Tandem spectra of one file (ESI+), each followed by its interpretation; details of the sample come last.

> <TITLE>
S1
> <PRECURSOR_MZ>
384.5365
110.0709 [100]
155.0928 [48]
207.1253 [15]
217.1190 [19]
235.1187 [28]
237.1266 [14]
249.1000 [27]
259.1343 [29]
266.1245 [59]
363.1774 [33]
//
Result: No confident match or formula. Observed at 154 s.

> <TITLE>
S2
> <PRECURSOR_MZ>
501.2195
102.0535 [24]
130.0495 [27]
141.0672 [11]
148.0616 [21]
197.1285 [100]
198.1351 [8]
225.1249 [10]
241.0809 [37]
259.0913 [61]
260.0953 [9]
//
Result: Likely formula C21H32N4O10 ([M+H]+, ion C21H33N4O10+). Likely class: Polypeptides. (p = 0.87). Observed at 173 s.
Chance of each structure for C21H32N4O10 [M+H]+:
CC(C)CC(NC(=O)C1CCC(=O)N1)C(=O)NC(CCC(=O)O)C(=O)NC(CCC(=O)O)C(=O)O (in silico): 0.08
CCC(C)C(NC(=O)C1CCC(=O)N1)C(=O)NC(CCC(=O)O)C(=O)NC(CCC(=O)O)C(=O)O (in silico): 0.07
not listed: 0.85
Peak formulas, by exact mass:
130.0495 = C5H8NO3+
197.1285 = C10H17N2O2+
241.0809 = C10H13N2O5+
259.0913 = C10H15N2O6+

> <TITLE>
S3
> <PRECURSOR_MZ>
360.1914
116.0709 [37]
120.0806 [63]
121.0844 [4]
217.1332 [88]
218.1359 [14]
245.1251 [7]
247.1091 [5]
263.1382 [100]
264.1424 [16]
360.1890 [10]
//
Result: Tentatively Pro-Phe-Pro, O=C(NC(Cc1ccccc1)C(=O)N1CCCC1C(=O)O)C1CCCN1 or a related isomer (C19H25N3O4, [M+H]+). Likely class: Polypeptides. (p = 0.57). Observed at 178 s.
Chance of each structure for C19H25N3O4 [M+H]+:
Pro-Phe-Pro, O=C(NC(Cc1ccccc1)C(=O)N1CCCC1C(=O)O)C1CCCN1: 0.57
Phe-Pro-Pro, NC(Cc1ccccc1)C(=O)N1CCCC1C(=O)N1CCCC1C(=O)O: 0.08
not listed: 0.35
Peak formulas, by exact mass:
116.0709 = C5H10NO2+
120.0806 = C8H10N+
217.1332 = C13H17N2O+
263.1382 = C14H19N2O3+ (C5H7NO lost)
360.1890 = C19H26N3O4+ precursor

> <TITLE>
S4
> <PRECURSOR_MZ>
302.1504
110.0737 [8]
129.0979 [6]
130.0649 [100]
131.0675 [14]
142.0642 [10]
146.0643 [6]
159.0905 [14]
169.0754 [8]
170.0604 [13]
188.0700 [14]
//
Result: Likely formula C16H19N3O3 ([M+H]+, ion C16H20N3O3+). This scan alone may not settle the call. (p = 0.70). Observed at 143 s.
Peak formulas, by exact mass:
130.0649 = C9H8N+
142.0642 = C10H8N+
159.0905 = C10H11N2+
169.0754 = C11H9N2+
170.0604 = C11H8NO+
188.0700 = C11H10NO2+

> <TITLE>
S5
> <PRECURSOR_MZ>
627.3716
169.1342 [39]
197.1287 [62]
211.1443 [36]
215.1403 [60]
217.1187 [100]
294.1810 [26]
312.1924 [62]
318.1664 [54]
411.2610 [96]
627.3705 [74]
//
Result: Tentatively CCC(C)C(NC(=O)C1CCCN1C(=O)C(N)C(C)C)C(=O)NC(C(=O)N1CCCC1C(=O)NC(C(=O)O)C(C)O)C(C)O or a related isomer (C29H50N6O9, [M+H]+). Likely class: Polypeptides. (p = 0.52). Observed at 177 s.
Chance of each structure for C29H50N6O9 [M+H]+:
CCC(C)C(NC(=O)C1CCCN1C(=O)C(N)C(C)C)C(=O)NC(C(=O)N1CCCC1C(=O)NC(C(=O)O)C(C)O)C(C)O: 0.38
CC(C)CC(NC(=O)C1CCCN1C(=O)C(N)C(C)C)C(=O)NC(C(=O)N1CCCC1C(=O)NC(C(=O)O)C(C)O)C(C)O (in silico): 0.04
not listed: 0.58
Peak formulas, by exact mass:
169.1342 = C9H17N2O+
197.1287 = C10H17N2O2+
211.1443 = C11H19N2O2+
215.1403 = C10H19N2O3+
294.1810 = C15H24N3O3+
318.1664 = C13H24N3O6+
627.3705 = C29H51N6O9+ precursor

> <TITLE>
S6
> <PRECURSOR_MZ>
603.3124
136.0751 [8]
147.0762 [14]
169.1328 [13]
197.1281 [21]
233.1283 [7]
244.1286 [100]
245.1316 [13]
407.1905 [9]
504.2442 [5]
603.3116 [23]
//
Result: [M+H]+ of C29H42N6O8; probably CC(C)C(N)C(=O)N1CCCC1C(=O)NC(Cc1ccc(O)cc1)C(=O)N1CCCC1C(=O)NC(CCC(N)=O)C(=O)O or a near isomer. (p = 0.78). Observed at 168 s.
Chance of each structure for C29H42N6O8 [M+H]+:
CC(C)C(N)C(=O)N1CCCC1C(=O)NC(Cc1ccc(O)cc1)C(=O)N1CCCC1C(=O)NC(CCC(N)=O)C(=O)O: 0.78
not listed: 0.22
Peak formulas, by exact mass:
136.0751 = C8H10NO+
147.0762 = C5H11N2O3+
169.1328 = C9H17N2O+
197.1281 = C10H17N2O2+
233.1283 = C13H17N2O2+
244.1286 = C10H18N3O4+
504.2442 = C24H34N5O7+ (C5H9NO lost)
603.3116 = C29H43N6O8+ precursor

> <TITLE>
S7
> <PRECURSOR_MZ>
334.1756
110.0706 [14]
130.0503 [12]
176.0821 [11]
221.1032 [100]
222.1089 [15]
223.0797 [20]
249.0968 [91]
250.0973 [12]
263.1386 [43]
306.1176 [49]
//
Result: Tentatively Ala-Pro-Phe, CC(N)C(=O)N1CCCC1C(=O)NC(Cc1ccccc1)C(=O)O or a related isomer (C17H23N3O4, [M+H]+). (p = 0.60). Observed at 164 s.
Chance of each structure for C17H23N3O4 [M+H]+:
Ala-Pro-Phe, CC(N)C(=O)N1CCCC1C(=O)NC(Cc1ccccc1)C(=O)O: 0.60
not listed: 0.40
Peak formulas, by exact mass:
110.0706 = C5H8N3+
130.0503 = C5H8NO3+
176.0821 = C9H10N3O+
263.1386 = C14H19N2O3+ (C3H5NO lost)

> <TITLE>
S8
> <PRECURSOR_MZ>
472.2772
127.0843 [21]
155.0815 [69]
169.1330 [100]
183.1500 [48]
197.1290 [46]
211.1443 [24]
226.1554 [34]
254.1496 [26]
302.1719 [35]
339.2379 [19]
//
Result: Likely formula C21H37N5O7 ([M+H]+, ion C21H38N5O7+). (p = 0.78). Observed at 162 s.
Peak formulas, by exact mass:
155.0815 = C7H11N2O2+
169.1330 = C9H17N2O+
183.1500 = C10H19N2O+
197.1290 = C10H17N2O2+
211.1443 = C11H19N2O2+
226.1554 = C11H20N3O2+
254.1496 = C12H20N3O3+

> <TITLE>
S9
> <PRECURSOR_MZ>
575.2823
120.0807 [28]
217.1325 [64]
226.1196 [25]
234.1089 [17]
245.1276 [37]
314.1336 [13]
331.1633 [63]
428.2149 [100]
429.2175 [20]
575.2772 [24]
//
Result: Tentatively NC(=O)CCC(NC(=O)C1CCCN1C(=O)C1CCCN1C(=O)C(N)Cc1ccccc1)C(=O)NC(CO)C(=O)O or a related isomer (C27H38N6O8, [M+H]+). (p = 0.52). Observed at 195 s.
Chance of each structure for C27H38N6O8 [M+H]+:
NC(=O)CCC(NC(=O)C1CCCN1C(=O)C1CCCN1C(=O)C(N)Cc1ccccc1)C(=O)NC(CO)C(=O)O: 0.44
not listed: 0.56
Peak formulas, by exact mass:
120.0807 = C8H10N+
217.1325 = C13H17N2O+
234.1089 = C8H16N3O5+
245.1276 = C14H17N2O2+
314.1336 = C13H20N3O6+
575.2772 = C27H39N6O8+ precursor

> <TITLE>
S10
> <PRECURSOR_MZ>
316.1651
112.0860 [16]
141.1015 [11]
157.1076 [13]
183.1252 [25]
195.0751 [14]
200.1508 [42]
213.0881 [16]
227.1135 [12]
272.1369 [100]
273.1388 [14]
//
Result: Candidate ion formulas, none certain: C17H22N3O3+ (77% of fragment height). If right, neutral C17H21N3O3, [M+H]+. Under C17H22N3O3+: peaks explained: 272.1369 C15H18N3O2+, 195.0751 C9H11N2O3+, 141.1015 C7H13N2O+, 112.0860 C5H10N3+. Observed at 178 s.

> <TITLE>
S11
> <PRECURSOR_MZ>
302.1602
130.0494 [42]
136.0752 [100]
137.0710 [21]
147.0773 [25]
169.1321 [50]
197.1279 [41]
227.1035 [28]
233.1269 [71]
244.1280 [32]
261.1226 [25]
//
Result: Low-mass fragments fit 130.0494 C5H8NO3+. Observed at 167 s.

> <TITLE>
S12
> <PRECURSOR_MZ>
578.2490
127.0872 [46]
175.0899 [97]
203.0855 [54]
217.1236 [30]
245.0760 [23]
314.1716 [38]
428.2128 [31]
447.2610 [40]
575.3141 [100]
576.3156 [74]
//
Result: Likely formula C23H39N5O10S ([M+H]+, ion C23H40N5O10S+). Likely class: Carboxylic acids and derivatives. (p = 0.97). Observed at 186 s.
Peak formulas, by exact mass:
127.0872 = C6H11N2O+
175.0899 = C7H15N2OS+
245.0760 = C9H13N2O6+

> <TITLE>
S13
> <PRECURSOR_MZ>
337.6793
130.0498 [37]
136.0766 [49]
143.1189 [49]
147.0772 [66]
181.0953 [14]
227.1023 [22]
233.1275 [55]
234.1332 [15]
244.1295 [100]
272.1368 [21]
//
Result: Low-mass fragments fit 130.0498 C5H8NO3+. Observed at 184 s.

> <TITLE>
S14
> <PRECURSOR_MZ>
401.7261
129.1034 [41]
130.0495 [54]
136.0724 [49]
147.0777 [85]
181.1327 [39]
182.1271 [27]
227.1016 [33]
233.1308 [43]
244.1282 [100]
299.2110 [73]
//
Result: Low-mass fragments fit 130.0495 C5H8NO3+. Observed at 158 s.

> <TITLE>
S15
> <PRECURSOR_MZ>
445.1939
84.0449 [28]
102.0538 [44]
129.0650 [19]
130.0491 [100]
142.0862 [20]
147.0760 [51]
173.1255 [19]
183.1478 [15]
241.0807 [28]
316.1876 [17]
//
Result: Low-mass fragments fit 102.0538 C4H8NO2+, 84.0449 C4H6NO+. Often a marker: 84.0449 (glutamate or glutamine fragment); isomers are possible. Observed at 143 s.

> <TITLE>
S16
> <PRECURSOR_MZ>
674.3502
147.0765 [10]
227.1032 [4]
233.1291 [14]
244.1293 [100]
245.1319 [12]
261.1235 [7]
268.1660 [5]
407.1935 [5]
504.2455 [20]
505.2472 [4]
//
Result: Tentatively CC(N)C(=O)NC(C(=O)N1CCCC1C(=O)NC(Cc1ccc(O)cc1)C(=O)N1CCCC1C(=O)NC(CCC(N)=O)C(=O)O)C(C)C or a related isomer (C32H47N7O9, [M+H]+). (p = 0.51). Observed at 183 s.
Chance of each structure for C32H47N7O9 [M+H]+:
CC(N)C(=O)NC(C(=O)N1CCCC1C(=O)NC(Cc1ccc(O)cc1)C(=O)N1CCCC1C(=O)NC(CCC(N)=O)C(=O)O)C(C)C: 0.51
not listed: 0.49
Peak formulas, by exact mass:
147.0765 = C5H11N2O3+
233.1291 = C13H17N2O2+
261.1235 = C14H17N2O3+
268.1660 = C13H22N3O3+

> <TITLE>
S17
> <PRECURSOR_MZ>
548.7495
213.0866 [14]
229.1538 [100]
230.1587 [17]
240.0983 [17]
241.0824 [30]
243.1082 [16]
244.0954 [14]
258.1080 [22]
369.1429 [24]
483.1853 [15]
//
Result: Not annotated. Observed at 189 s.

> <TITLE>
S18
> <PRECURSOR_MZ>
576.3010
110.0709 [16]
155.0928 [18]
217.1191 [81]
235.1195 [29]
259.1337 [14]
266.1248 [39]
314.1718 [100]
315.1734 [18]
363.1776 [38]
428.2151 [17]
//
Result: Unassigned. Observed at 152 s.

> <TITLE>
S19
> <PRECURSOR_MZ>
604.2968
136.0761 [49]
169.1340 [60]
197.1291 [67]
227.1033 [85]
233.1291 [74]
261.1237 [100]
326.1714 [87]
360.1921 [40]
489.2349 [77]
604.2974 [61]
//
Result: [M+H]+ of C29H41N5O9; probably beta-casochemotide-1, CC(C)C(NC(=O)C1CCCN1C(=O)C(N)Cc1ccc(O)cc1)C(=O)NC(CCC(=O)O)C(=O)N1CCCC1C(=O)O or a near isomer. Likely class: Polypeptides. (p = 0.74). Observed at 194 s.
Chance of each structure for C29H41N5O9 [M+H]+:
beta-casochemotide-1, CC(C)C(NC(=O)C1CCCN1C(=O)C(N)Cc1ccc(O)cc1)C(=O)NC(CCC(=O)O)C(=O)N1CCCC1C(=O)O: 0.74
not listed: 0.26
Peak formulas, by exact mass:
136.0761 = C8H10NO+
169.1340 = C9H17N2O+
197.1291 = C10H17N2O2+
227.1033 = C10H15N2O4+
233.1291 = C13H17N2O2+
261.1237 = C14H17N2O3+
489.2349 = C24H33N4O7+
604.2974 = C29H42N5O9+ precursor

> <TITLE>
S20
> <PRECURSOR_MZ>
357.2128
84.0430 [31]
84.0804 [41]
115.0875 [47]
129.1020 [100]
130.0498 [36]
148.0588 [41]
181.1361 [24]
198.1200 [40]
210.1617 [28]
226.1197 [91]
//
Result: Likely formula C16H28N4O5 ([M+H]+, ion C16H29N4O5+). This scan alone may not settle the call. (p = 0.86). Observed at 172 s.
Chance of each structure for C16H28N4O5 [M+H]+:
Pro-Gln-Ile, CCC(C)C(NC(=O)C(CCC(N)=O)NC(=O)C1CCCN1)C(=O)O: 0.14
not listed: 0.86
Peak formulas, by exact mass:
84.0804 = C5H10N+
115.0875 = C5H11N2O+
129.1020 = C6H13N2O+
130.0498 = C5H8NO3+

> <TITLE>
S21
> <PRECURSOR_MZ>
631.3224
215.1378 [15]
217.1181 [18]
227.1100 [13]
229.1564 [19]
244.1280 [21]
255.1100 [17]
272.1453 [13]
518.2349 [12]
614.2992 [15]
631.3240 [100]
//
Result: Likely formula C26H46N8O8S ([M+H]+, ion C26H47N8O8S+). This scan alone may not settle the call. (p = 0.89). Observed at 179 s.
Peak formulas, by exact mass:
215.1378 = C10H19N2O3+
518.2349 = C20H36N7O7S+
614.2992 = C26H44N7O8S+ (NH3 lost)
631.3240 = C26H47N8O8S+ precursor

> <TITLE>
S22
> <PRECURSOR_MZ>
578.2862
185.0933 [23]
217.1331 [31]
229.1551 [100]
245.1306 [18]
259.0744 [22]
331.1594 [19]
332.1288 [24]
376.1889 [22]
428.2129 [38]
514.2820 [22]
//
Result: Likely formula C24H43N5O9S ([M+H]+, ion C24H44N5O9S+). (p = 0.84). Observed at 143 s.
Peak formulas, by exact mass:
217.1331 = C13H17N2O+
229.1551 = C11H21N2O3+
332.1288 = C13H22N3O5S+
376.1889 = C16H30N3O5S+

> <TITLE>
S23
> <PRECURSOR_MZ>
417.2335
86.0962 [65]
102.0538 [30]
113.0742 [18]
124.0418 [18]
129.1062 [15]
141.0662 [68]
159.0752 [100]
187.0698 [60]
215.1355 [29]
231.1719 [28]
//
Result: Likely formula C18H32N4O7 ([M+H]+, ion C18H33N4O7+). (p = 0.81). Observed at 149 s.
Peak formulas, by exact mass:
86.0962 = C5H12N+
102.0538 = C4H8NO2+
141.0662 = C6H9N2O2+
159.0752 = C6H11N2O3+
187.0698 = C7H11N2O4+

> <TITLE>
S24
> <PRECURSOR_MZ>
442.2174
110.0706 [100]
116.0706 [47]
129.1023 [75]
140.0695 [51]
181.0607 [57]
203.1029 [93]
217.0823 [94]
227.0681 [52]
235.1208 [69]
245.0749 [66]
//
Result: Candidate ion formulas, none certain: C20H32N3O8+ (100% of fragment height). Low-mass fragments fit 116.0706 C5H10NO2+. Observed at 194 s.

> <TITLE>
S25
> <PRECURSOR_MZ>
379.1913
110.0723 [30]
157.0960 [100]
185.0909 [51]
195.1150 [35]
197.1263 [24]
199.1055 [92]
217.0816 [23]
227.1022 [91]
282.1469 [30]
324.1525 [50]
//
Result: Likely formula C16H28N4O5 ([M+Na]+, ion C16H28N4NaO5+). Another ion of the same compound would help confirm this. (p = 0.78). Observed at 170 s.
Peak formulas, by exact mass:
157.0960 = C7H13N2O2+
185.0909 = C8H13N2O3+

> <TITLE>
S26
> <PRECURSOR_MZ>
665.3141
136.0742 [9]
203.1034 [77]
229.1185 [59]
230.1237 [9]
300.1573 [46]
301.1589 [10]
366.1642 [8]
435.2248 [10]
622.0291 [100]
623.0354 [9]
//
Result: Likely formula C30H44N6O11 ([M+H]+, ion C30H45N6O11+). (p = 0.96). Observed at 177 s.

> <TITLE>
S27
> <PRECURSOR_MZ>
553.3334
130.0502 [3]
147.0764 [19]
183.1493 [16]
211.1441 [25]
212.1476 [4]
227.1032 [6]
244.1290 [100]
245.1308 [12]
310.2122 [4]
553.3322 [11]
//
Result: Tentatively CC(C)CC(N)C(=O)N1CCCC1C(=O)NC(C(=O)N1CCCC1C(=O)NC(CCC(N)=O)C(=O)O)C(C)C or a related isomer (C26H44N6O7, [M+H]+). (p = 0.54). Observed at 187 s.
Chance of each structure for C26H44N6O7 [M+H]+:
CC(C)CC(N)C(=O)N1CCCC1C(=O)NC(C(=O)N1CCCC1C(=O)NC(CCC(N)=O)C(=O)O)C(C)C: 0.54
CCC(C)C(N)C(=O)N1CCCC1C(=O)NC(C(=O)N1CCCC1C(=O)NC(CCC(N)=O)C(=O)O)C(C)C (in silico): 0.07
not listed: 0.39
Peak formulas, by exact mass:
147.0764 = C5H11N2O3+
183.1493 = C10H19N2O+
211.1441 = C11H19N2O2+
244.1290 = C10H18N3O4+
553.3322 = C26H45N6O7+ precursor

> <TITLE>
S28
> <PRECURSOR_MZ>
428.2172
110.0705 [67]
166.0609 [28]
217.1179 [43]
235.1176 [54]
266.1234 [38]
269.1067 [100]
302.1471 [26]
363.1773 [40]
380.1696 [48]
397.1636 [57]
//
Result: No annotation. Observed at 173 s.

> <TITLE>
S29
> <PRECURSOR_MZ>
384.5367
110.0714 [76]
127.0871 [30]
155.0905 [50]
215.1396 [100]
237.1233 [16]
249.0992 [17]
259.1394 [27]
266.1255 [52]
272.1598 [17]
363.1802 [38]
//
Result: Unassigned. Observed at 185 s.

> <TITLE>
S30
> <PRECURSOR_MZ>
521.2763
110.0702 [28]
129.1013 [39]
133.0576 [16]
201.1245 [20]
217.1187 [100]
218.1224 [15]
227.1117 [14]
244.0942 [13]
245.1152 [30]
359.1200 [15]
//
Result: Not annotated. Observed at 176 s.

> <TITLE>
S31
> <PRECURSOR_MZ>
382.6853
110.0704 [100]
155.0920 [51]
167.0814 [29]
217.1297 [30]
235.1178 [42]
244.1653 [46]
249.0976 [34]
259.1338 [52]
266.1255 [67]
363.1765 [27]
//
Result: Unknown. Observed at 160 s.

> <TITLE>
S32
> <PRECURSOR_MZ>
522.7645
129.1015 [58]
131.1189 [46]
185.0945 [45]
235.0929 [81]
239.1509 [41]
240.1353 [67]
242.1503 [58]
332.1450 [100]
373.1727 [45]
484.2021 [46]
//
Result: Low-mass fragments fit 131.1189 C6H15N2O+. Observed at 152 s.

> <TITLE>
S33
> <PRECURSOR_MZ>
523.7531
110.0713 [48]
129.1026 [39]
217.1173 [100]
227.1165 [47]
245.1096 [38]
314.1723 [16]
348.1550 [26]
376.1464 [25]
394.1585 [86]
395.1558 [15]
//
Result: Unassigned. Observed at 172 s.

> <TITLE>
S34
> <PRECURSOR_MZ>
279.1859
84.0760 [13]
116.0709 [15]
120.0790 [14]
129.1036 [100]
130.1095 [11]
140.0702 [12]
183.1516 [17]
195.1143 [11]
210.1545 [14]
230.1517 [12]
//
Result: Low-mass fragments fit 116.0709 C5H10NO2+. Observed at 155 s.

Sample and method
Sample origin: Staphylococcus aureus
MS platform: impact
Study design: Untargeted LC-MS/MS metabolomics of Staphylococcus aureus strains grown in liquid culture in two media, CA-MHB and RPMI with 10% LB. Cultures were sampled at several time points across growth, which supports comparisons of medium and strain.
Medium: RPMI + 10% LB
Strain: TCH1516
Method: positive polarity, MS2
Time: 3.0 h
Data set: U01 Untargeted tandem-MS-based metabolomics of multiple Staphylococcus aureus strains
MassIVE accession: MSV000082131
